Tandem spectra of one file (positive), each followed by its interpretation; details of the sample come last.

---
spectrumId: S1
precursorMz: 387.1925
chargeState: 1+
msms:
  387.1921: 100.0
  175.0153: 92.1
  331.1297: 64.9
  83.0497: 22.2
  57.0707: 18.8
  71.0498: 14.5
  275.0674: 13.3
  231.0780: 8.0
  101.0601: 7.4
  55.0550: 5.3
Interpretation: Tentative composition C21H27N2O5+. Eluted at 9.0 min.
Annotated peaks: 387.1921 precursor | 331.1297 C17H19N2O5+ loss of C4H8 | 275.0674 C13H11N2O5+ | 231.0780 C12H11N2O3+ | 101.0601 C5H9O2+ | 83.0497 C5H7O+ | 71.0498 C4H7O+ | 57.0707 C4H9+ | 55.0550 C4H7+

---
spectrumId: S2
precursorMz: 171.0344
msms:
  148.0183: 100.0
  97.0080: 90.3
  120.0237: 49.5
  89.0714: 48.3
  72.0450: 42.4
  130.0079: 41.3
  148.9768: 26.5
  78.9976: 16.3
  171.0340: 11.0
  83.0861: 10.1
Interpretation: No confident formula. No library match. Eluted at 9.0 min.

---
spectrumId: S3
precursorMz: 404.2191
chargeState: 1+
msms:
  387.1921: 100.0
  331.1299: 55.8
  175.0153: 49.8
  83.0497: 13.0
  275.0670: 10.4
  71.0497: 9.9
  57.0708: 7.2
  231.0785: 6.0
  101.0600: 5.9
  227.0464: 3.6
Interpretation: Reads as metal adduct ion. Eluted at 9.0 min.

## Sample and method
Species: Homo sapiens
Study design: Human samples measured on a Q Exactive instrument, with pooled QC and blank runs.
This injection: method: Q Exactive
Title: data grenoble-08-06-2020-blabla
